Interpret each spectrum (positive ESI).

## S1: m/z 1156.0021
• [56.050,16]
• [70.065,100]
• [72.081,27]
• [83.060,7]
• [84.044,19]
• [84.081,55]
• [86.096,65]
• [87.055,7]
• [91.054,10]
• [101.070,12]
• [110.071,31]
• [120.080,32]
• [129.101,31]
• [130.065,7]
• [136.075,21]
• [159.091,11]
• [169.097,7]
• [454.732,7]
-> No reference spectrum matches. No formula scored well. Low-mass fragments fit 159.091 C10H11N2+, 130.065 C9H8N+, 120.080 C8H10N+, 101.070 C4H9N2O+, 91.054 C7H7+, 87.055 C3H7N2O+, 86.096 C5H12N+, 84.081 C5H10N+, 84.044 C4H6NO+, 83.060 C4H7N2+, 72.081 C4H10N+, 70.065 C4H8N+, 56.050 C3H6N+. Often a marker: 120.080 (phenylalanine immonium), 86.096 (leucine or isoleucine immonium), 84.081 (lysine or pipecolate immonium); isomers are possible. tR 312 s.

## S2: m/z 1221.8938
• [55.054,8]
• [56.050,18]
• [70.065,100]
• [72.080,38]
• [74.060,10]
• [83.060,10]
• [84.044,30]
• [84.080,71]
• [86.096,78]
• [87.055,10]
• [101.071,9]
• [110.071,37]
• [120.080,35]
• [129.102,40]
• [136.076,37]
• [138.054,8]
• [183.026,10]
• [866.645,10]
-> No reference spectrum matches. No formula scored well. Low-mass fragments fit 136.076 C8H10NO+, 120.080 C8H10N+, 101.071 C4H9N2O+, 87.055 C3H7N2O+, 86.096 C5H12N+, 84.080 C5H10N+, 84.044 C4H6NO+, 83.060 C4H7N2+, 74.060 C3H8NO+, 72.080 C4H10N+, 70.065 C4H8N+, 56.050 C3H6N+, 55.054 C4H7+. Often a marker: 136.076 (tyrosine immonium), 120.080 (phenylalanine immonium), 86.096 (leucine or isoleucine immonium); isomers are possible. tR 312 s.

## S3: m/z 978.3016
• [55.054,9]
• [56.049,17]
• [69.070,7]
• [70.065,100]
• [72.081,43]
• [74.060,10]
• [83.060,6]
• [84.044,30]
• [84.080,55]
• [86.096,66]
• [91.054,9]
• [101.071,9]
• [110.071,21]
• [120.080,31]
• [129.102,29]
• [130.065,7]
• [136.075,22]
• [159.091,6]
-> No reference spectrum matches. No formula scored well. Low-mass fragments fit 159.091 C10H11N2+, 130.065 C9H8N+, 120.080 C8H10N+, 101.071 C4H9N2O+, 91.054 C7H7+, 86.096 C5H12N+, 84.080 C5H10N+, 84.044 C4H6NO+, 83.060 C4H7N2+, 74.060 C3H8NO+, 72.081 C4H10N+, 70.065 C4H8N+, 69.070 C5H9+, 56.049 C3H6N+, 55.054 C4H7+. Often a marker: 120.080 (phenylalanine immonium), 86.096 (leucine or isoleucine immonium), 84.080 (lysine or pipecolate immonium); isomers are possible. tR 313 s.

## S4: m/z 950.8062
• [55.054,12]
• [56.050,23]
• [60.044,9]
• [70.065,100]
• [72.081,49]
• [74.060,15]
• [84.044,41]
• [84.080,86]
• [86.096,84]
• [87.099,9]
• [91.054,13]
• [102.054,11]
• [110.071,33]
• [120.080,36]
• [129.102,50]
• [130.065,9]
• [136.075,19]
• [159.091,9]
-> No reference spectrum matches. No formula scored well. Low-mass fragments fit 159.091 C10H11N2+, 130.065 C9H8N+, 120.080 C8H10N+, 102.054 C4H8NO2+, 91.054 C7H7+, 86.096 C5H12N+, 84.080 C5H10N+, 84.044 C4H6NO+, 74.060 C3H8NO+, 72.081 C4H10N+, 70.065 C4H8N+, 60.044 C2H6NO+, 56.050 C3H6N+, 55.054 C4H7+. Often a marker: 120.080 (phenylalanine immonium), 86.096 (leucine or isoleucine immonium), 84.080 (lysine or pipecolate immonium); isomers are possible. tR 313 s.

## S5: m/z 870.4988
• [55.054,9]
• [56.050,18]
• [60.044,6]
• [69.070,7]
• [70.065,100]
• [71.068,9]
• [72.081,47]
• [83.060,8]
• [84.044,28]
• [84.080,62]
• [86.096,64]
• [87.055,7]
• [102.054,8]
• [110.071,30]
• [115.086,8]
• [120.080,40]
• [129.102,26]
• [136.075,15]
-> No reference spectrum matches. No formula scored well. Low-mass fragments fit 120.080 C8H10N+, 115.086 C5H11N2O+, 110.071 C5H8N3+, 102.054 C4H8NO2+, 87.055 C3H7N2O+, 86.096 C5H12N+, 84.080 C5H10N+, 84.044 C4H6NO+, 83.060 C4H7N2+, 72.081 C4H10N+, 70.065 C4H8N+, 69.070 C5H9+, 60.044 C2H6NO+, 56.050 C3H6N+, 55.054 C4H7+. Often a marker: 120.080 (phenylalanine immonium), 110.071 (histidine immonium), 86.096 (leucine or isoleucine immonium); isomers are possible. tR 313 s.

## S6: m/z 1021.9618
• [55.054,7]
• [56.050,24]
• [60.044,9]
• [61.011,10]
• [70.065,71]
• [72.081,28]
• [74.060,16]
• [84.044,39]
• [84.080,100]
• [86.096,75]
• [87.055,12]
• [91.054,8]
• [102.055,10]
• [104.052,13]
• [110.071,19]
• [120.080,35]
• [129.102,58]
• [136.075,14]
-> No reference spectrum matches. No formula scored well. Low-mass fragments fit 120.080 C8H10N+, 102.055 C4H8NO2+, 91.054 C7H7+, 87.055 C3H7N2O+, 86.096 C5H12N+, 84.080 C5H10N+, 84.044 C4H6NO+, 74.060 C3H8NO+, 72.081 C4H10N+, 70.065 C4H8N+, 60.044 C2H6NO+, 56.050 C3H6N+, 55.054 C4H7+. Often a marker: 120.080 (phenylalanine immonium), 86.096 (leucine or isoleucine immonium), 84.080 (lysine or pipecolate immonium); isomers are possible. tR 314 s.

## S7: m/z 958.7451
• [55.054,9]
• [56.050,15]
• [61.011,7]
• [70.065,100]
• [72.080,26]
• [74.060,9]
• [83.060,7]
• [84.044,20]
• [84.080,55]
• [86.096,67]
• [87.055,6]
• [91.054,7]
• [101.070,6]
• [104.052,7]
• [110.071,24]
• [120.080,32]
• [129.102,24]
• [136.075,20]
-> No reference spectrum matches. No formula scored well. Low-mass fragments fit 120.080 C8H10N+, 101.070 C4H9N2O+, 91.054 C7H7+, 87.055 C3H7N2O+, 86.096 C5H12N+, 84.080 C5H10N+, 84.044 C4H6NO+, 83.060 C4H7N2+, 74.060 C3H8NO+, 72.080 C4H10N+, 70.065 C4H8N+, 56.050 C3H6N+, 55.054 C4H7+. Often a marker: 120.080 (phenylalanine immonium), 86.096 (leucine or isoleucine immonium), 84.080 (lysine or pipecolate immonium); isomers are possible. tR 314 s.

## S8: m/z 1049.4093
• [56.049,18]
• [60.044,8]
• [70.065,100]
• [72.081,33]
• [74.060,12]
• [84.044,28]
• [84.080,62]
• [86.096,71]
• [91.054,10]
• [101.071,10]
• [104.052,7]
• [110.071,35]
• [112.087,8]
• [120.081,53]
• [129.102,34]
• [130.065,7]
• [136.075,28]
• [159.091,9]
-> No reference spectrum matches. No formula scored well. Low-mass fragments fit 159.091 C10H11N2+, 130.065 C9H8N+, 120.081 C8H10N+, 101.071 C4H9N2O+, 91.054 C7H7+, 86.096 C5H12N+, 84.080 C5H10N+, 84.044 C4H6NO+, 74.060 C3H8NO+, 72.081 C4H10N+, 70.065 C4H8N+, 60.044 C2H6NO+, 56.049 C3H6N+. Often a marker: 120.081 (phenylalanine immonium), 86.096 (leucine or isoleucine immonium), 84.080 (lysine or pipecolate immonium); isomers are possible. tR 315 s.

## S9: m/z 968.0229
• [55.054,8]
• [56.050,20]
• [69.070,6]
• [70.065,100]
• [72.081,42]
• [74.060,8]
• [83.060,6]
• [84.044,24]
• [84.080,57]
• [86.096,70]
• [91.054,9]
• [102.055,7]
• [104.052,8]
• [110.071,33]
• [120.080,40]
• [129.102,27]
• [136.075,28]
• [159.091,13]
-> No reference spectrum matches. No formula scored well. Low-mass fragments fit 159.091 C10H11N2+, 129.102 C6H13N2O+, 120.080 C8H10N+, 102.055 C4H8NO2+, 91.054 C7H7+, 86.096 C5H12N+, 84.080 C5H10N+, 84.044 C4H6NO+, 83.060 C4H7N2+, 74.060 C3H8NO+, 72.081 C4H10N+, 70.065 C4H8N+, 69.070 C5H9+, 56.050 C3H6N+, 55.054 C4H7+. Often a marker: 120.080 (phenylalanine immonium), 86.096 (leucine or isoleucine immonium), 84.080 (lysine or pipecolate immonium); isomers are possible. tR 317 s.

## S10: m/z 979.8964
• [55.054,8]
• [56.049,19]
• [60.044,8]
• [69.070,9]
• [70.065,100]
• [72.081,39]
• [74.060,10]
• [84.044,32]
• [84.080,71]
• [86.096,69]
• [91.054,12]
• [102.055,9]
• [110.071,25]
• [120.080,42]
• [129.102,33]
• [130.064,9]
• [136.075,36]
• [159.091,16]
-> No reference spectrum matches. No formula scored well. Low-mass fragments fit 159.091 C10H11N2+, 130.064 C9H8N+, 120.080 C8H10N+, 102.055 C4H8NO2+, 91.054 C7H7+, 86.096 C5H12N+, 84.080 C5H10N+, 84.044 C4H6NO+, 74.060 C3H8NO+, 72.081 C4H10N+, 70.065 C4H8N+, 69.070 C5H9+, 60.044 C2H6NO+, 56.049 C3H6N+, 55.054 C4H7+. Often a marker: 159.091 (tryptophan immonium), 120.080 (phenylalanine immonium), 86.096 (leucine or isoleucine immonium); isomers are possible. tR 317 s.

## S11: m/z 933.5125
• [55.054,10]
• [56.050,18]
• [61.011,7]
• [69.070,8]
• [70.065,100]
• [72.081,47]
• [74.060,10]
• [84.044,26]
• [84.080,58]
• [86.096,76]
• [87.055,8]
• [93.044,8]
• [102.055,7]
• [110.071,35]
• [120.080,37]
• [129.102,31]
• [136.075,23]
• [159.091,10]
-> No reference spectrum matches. No formula scored well. Low-mass fragments fit 159.091 C10H11N2+, 120.080 C8H10N+, 102.055 C4H8NO2+, 93.044 C5H5N2+, 87.055 C3H7N2O+, 86.096 C5H12N+, 84.080 C5H10N+, 84.044 C4H6NO+, 74.060 C3H8NO+, 72.081 C4H10N+, 70.065 C4H8N+, 69.070 C5H9+, 56.050 C3H6N+, 55.054 C4H7+. Often a marker: 120.080 (phenylalanine immonium), 86.096 (leucine or isoleucine immonium), 84.080 (lysine or pipecolate immonium); isomers are possible. tR 317 s.

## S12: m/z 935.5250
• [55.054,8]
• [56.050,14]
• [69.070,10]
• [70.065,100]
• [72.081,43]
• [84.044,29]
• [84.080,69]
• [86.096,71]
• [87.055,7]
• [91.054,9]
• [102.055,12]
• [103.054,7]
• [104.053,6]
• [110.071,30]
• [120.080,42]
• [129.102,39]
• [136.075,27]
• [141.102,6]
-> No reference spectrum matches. No formula scored well. Low-mass fragments fit 141.102 C7H13N2O+, 120.080 C8H10N+, 103.054 C8H7+, 102.055 C4H8NO2+, 91.054 C7H7+, 87.055 C3H7N2O+, 86.096 C5H12N+, 84.080 C5H10N+, 84.044 C4H6NO+, 72.081 C4H10N+, 70.065 C4H8N+, 69.070 C5H9+, 56.050 C3H6N+, 55.054 C4H7+. Often a marker: 120.080 (phenylalanine immonium), 86.096 (leucine or isoleucine immonium), 84.080 (lysine or pipecolate immonium); isomers are possible. tR 317 s.

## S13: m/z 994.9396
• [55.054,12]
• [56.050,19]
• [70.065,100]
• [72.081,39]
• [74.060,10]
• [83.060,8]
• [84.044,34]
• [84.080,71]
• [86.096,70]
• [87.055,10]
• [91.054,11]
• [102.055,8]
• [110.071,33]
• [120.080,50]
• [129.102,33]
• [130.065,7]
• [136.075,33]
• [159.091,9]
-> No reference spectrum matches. No formula scored well. Low-mass fragments fit 159.091 C10H11N2+, 130.065 C9H8N+, 120.080 C8H10N+, 102.055 C4H8NO2+, 91.054 C7H7+, 87.055 C3H7N2O+, 86.096 C5H12N+, 84.080 C5H10N+, 84.044 C4H6NO+, 83.060 C4H7N2+, 74.060 C3H8NO+, 72.081 C4H10N+, 70.065 C4H8N+, 56.050 C3H6N+, 55.054 C4H7+. Often a marker: 120.080 (phenylalanine immonium), 86.096 (leucine or isoleucine immonium), 84.080 (lysine or pipecolate immonium); isomers are possible. tR 318 s.

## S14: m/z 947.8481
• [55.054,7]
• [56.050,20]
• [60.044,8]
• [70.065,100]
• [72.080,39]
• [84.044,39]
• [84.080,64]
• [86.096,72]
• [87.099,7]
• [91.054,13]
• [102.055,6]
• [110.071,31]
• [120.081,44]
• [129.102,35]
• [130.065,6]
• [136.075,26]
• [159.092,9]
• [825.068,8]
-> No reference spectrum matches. No formula scored well. Low-mass fragments fit 130.065 C9H8N+, 120.081 C8H10N+, 102.055 C4H8NO2+, 91.054 C7H7+, 86.096 C5H12N+, 84.080 C5H10N+, 84.044 C4H6NO+, 72.080 C4H10N+, 70.065 C4H8N+, 60.044 C2H6NO+, 56.050 C3H6N+, 55.054 C4H7+. Often a marker: 120.081 (phenylalanine immonium), 86.096 (leucine or isoleucine immonium), 84.080 (lysine or pipecolate immonium); isomers are possible. tR 318 s.

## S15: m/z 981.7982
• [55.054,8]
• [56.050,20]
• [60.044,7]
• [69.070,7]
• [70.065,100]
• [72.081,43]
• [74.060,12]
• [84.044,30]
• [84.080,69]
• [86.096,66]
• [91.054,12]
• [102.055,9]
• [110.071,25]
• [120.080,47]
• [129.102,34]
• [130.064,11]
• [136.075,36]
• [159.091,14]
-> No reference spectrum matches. No formula scored well. Low-mass fragments fit 159.091 C10H11N2+, 136.075 C8H10NO+, 130.064 C9H8N+, 120.080 C8H10N+, 102.055 C4H8NO2+, 91.054 C7H7+, 86.096 C5H12N+, 84.080 C5H10N+, 84.044 C4H6NO+, 74.060 C3H8NO+, 72.081 C4H10N+, 70.065 C4H8N+, 69.070 C5H9+, 60.044 C2H6NO+, 56.050 C3H6N+, 55.054 C4H7+. Often a marker: 136.075 (tyrosine immonium), 120.080 (phenylalanine immonium), 86.096 (leucine or isoleucine immonium); isomers are possible. tR 318 s.

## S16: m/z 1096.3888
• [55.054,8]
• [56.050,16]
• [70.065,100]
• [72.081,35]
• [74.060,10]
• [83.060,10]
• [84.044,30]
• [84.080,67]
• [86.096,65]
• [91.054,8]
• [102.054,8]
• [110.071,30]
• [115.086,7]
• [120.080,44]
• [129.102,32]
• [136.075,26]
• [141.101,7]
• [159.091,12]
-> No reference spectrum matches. No formula scored well. Low-mass fragments fit 159.091 C10H11N2+, 120.080 C8H10N+, 115.086 C5H11N2O+, 102.054 C4H8NO2+, 91.054 C7H7+, 86.096 C5H12N+, 84.080 C5H10N+, 84.044 C4H6NO+, 83.060 C4H7N2+, 74.060 C3H8NO+, 72.081 C4H10N+, 70.065 C4H8N+, 56.050 C3H6N+, 55.054 C4H7+. Often a marker: 120.080 (phenylalanine immonium), 86.096 (leucine or isoleucine immonium), 84.080 (lysine or pipecolate immonium); isomers are possible. tR 319 s.

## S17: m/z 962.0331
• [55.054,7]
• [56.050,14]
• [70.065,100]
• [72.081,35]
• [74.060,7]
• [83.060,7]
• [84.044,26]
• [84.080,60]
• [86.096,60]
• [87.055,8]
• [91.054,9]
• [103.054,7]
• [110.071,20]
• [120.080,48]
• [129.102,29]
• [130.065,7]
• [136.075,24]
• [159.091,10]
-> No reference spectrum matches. No formula scored well. Low-mass fragments fit 159.091 C10H11N2+, 130.065 C9H8N+, 120.080 C8H10N+, 103.054 C8H7+, 91.054 C7H7+, 87.055 C3H7N2O+, 86.096 C5H12N+, 84.080 C5H10N+, 84.044 C4H6NO+, 83.060 C4H7N2+, 74.060 C3H8NO+, 72.081 C4H10N+, 70.065 C4H8N+, 56.050 C3H6N+, 55.054 C4H7+. Often a marker: 120.080 (phenylalanine immonium), 86.096 (leucine or isoleucine immonium), 84.080 (lysine or pipecolate immonium); isomers are possible. tR 319 s.

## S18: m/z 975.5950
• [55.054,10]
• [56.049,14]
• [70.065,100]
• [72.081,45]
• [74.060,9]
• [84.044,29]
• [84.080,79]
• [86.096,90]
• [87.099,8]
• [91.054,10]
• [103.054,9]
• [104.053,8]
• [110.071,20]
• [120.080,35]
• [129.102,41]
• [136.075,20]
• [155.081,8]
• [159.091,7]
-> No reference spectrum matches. No formula scored well. Low-mass fragments fit 159.091 C10H11N2+, 120.080 C8H10N+, 103.054 C8H7+, 91.054 C7H7+, 86.096 C5H12N+, 84.080 C5H10N+, 84.044 C4H6NO+, 74.060 C3H8NO+, 72.081 C4H10N+, 70.065 C4H8N+, 56.049 C3H6N+, 55.054 C4H7+. Often a marker: 120.080 (phenylalanine immonium), 86.096 (leucine or isoleucine immonium), 84.080 (lysine or pipecolate immonium); isomers are possible. tR 319 s.

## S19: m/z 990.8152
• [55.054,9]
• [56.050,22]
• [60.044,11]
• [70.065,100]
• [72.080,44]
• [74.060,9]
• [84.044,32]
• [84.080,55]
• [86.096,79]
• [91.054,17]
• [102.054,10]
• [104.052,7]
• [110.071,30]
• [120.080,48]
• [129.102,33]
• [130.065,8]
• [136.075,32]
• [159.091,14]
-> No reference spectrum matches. No formula scored well. Low-mass fragments fit 159.091 C10H11N2+, 130.065 C9H8N+, 120.080 C8H10N+, 102.054 C4H8NO2+, 91.054 C7H7+, 86.096 C5H12N+, 84.080 C5H10N+, 84.044 C4H6NO+, 74.060 C3H8NO+, 72.080 C4H10N+, 70.065 C4H8N+, 60.044 C2H6NO+, 56.050 C3H6N+, 55.054 C4H7+. Often a marker: 120.080 (phenylalanine immonium), 91.054 (benzyl or tropylium), 86.096 (leucine or isoleucine immonium); isomers are possible. tR 320 s.

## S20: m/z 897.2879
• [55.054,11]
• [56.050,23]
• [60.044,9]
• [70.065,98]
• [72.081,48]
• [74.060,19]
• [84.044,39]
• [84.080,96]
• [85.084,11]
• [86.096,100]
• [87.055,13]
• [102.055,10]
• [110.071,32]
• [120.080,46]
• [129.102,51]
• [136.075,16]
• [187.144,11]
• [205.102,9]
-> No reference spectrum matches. No formula scored well. Low-mass fragments fit 120.080 C8H10N+, 102.055 C4H8NO2+, 87.055 C3H7N2O+, 86.096 C5H12N+, 84.080 C5H10N+, 84.044 C4H6NO+, 74.060 C3H8NO+, 72.081 C4H10N+, 70.065 C4H8N+, 60.044 C2H6NO+, 56.050 C3H6N+, 55.054 C4H7+. Often a marker: 120.080 (phenylalanine immonium), 86.096 (leucine or isoleucine immonium), 84.080 (lysine or pipecolate immonium); isomers are possible. tR 320 s.

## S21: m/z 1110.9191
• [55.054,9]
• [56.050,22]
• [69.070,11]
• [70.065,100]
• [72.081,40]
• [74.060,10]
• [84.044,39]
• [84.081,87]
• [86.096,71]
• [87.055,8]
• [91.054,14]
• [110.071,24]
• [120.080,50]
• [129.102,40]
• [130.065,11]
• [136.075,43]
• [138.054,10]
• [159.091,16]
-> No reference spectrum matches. No formula scored well. Low-mass fragments fit 159.091 C10H11N2+, 130.065 C9H8N+, 120.080 C8H10N+, 91.054 C7H7+, 87.055 C3H7N2O+, 86.096 C5H12N+, 84.081 C5H10N+, 84.044 C4H6NO+, 74.060 C3H8NO+, 72.081 C4H10N+, 70.065 C4H8N+, 69.070 C5H9+, 56.050 C3H6N+, 55.054 C4H7+. Often a marker: 159.091 (tryptophan immonium), 120.080 (phenylalanine immonium), 86.096 (leucine or isoleucine immonium); isomers are possible. tR 320 s.

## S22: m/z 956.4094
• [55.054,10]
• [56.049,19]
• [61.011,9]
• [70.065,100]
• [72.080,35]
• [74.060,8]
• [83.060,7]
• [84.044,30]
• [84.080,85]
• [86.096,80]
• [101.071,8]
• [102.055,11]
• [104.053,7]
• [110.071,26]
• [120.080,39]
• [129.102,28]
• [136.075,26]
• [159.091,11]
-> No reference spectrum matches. No formula scored well. Low-mass fragments fit 159.091 C10H11N2+, 120.080 C8H10N+, 102.055 C4H8NO2+, 101.071 C4H9N2O+, 86.096 C5H12N+, 84.080 C5H10N+, 84.044 C4H6NO+, 83.060 C4H7N2+, 74.060 C3H8NO+, 72.080 C4H10N+, 70.065 C4H8N+, 56.049 C3H6N+, 55.054 C4H7+. Often a marker: 120.080 (phenylalanine immonium), 86.096 (leucine or isoleucine immonium), 84.080 (lysine or pipecolate immonium); isomers are possible. tR 320 s.

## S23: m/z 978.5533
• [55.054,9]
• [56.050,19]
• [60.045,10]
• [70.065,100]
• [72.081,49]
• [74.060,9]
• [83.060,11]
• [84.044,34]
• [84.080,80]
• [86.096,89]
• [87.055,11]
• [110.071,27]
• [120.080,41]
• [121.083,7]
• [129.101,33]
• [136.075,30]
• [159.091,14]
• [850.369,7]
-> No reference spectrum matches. No formula scored well. Low-mass fragments fit 120.080 C8H10N+, 87.055 C3H7N2O+, 86.096 C5H12N+, 84.080 C5H10N+, 84.044 C4H6NO+, 83.060 C4H7N2+, 74.060 C3H8NO+, 72.081 C4H10N+, 70.065 C4H8N+, 60.045 C2H6NO+, 56.050 C3H6N+, 55.054 C4H7+. Often a marker: 120.080 (phenylalanine immonium), 86.096 (leucine or isoleucine immonium), 84.080 (lysine or pipecolate immonium); isomers are possible. tR 321 s.

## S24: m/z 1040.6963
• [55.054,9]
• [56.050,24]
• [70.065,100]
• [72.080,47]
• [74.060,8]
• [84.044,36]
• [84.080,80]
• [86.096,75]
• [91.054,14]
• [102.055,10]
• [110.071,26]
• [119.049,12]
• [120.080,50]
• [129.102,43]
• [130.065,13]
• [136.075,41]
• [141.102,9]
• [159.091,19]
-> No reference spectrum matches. No formula scored well. Low-mass fragments fit 159.091 C10H11N2+, 130.065 C9H8N+, 120.080 C8H10N+, 102.055 C4H8NO2+, 91.054 C7H7+, 86.096 C5H12N+, 84.080 C5H10N+, 84.044 C4H6NO+, 74.060 C3H8NO+, 72.080 C4H10N+, 70.065 C4H8N+, 56.050 C3H6N+, 55.054 C4H7+. Often a marker: 159.091 (tryptophan immonium), 120.080 (phenylalanine immonium), 86.096 (leucine or isoleucine immonium); isomers are possible. tR 322 s.

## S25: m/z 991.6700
• [55.054,9] (C4H7+)
• [56.049,19] (C3H6N+)
• [70.065,100] (C4H8N+)
• [72.081,41] (C4H10N+)
• [74.060,10] (C3H8NO+)
• [84.044,35] (C4H6NO+)
• [84.081,62] (C5H10N+)
• [86.096,80] (C5H12N+)
• [87.099,7]
• [91.054,11] (C7H7+)
• [101.071,7] (C4H9N2O+)
• [103.053,6] (C8H7+)
• [110.071,34]
• [120.080,45] (C8H10N+)
• [129.102,34] (C6H13N2O+)
• [130.065,11] (C9H8N+)
• [136.075,30] (C8H10NO+)
• [159.091,12] (C10H11N2+)
-> Tentative composition C48H101N2O14P2+. This spectrum alone may not be enough to confirm it. tR 323 s.

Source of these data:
Source: Mus musculus
Mass spectrometer: Q Exactive
This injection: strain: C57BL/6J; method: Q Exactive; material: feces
Data set: Hyperglycemic Gut Antibiotic Resilience
Repository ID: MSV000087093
